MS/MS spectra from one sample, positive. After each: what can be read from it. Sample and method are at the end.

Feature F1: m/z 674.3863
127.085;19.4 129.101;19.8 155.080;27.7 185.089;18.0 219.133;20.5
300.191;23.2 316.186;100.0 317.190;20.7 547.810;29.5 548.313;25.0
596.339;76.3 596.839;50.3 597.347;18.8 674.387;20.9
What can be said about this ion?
Mass differences fit C6H6 to 596.339. Likely formula C35H57NO10 ([M+Na]+, ion C35H57NNaO10+). Class: Steroids and steroid derivatives. Another ion of the same compound would help confirm this. Confidence 0.83. Retention 4.1 min.

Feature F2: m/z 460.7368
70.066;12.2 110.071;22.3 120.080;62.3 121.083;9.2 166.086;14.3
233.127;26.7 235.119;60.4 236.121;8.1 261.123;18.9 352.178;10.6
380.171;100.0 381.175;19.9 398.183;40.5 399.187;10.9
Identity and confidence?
Fragments with one fitting formula: 120.080 C8H10N+, 110.071 C5H8N3+, 70.066 C4H8N+. Often a marker: 120.080 (phenylalanine immonium), 110.071 (histidine immonium); isomers are possible. No confident formula. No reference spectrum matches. Retention 4.6 min.

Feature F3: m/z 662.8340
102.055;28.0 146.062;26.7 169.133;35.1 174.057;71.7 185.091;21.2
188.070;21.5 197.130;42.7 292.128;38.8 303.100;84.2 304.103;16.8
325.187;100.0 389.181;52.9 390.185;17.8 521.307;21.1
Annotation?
Fragments with one fitting formula: 169.133 C9H17N2O+, 102.055 C4H8NO2+. No confident formula. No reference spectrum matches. Retention 4.9 min.

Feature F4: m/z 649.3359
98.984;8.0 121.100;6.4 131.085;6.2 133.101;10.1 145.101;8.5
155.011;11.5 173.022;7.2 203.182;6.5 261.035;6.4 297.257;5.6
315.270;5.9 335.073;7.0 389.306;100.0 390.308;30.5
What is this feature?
A weak lead: LPI 22:4, C31H53O12P, [M+H]+. Confidence 0.56. Retention 7.0 min.

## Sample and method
Source given for the study: food metagenome
Mass spectrometer: maXis
This injection: method: C18 RP-UHPLC, Bruker maXis Impact Q-TOF, positive mode LC-MS/MS; material: food and beverage; extract: ethanol
Project: Global Foodomics dataset 3500
